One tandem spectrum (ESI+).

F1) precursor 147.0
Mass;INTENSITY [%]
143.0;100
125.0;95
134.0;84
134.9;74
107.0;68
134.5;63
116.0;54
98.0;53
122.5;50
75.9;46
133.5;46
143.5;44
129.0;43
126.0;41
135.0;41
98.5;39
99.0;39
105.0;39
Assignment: Best ion formula, uncertain: C4H4ClN2O2+. The call may need more than this one scan. RT = 5.4 min

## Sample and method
Sample origin: Mus musculus
Acquired on: maXis
Material: intestine
Project: Autism MIA mouse model 20140808
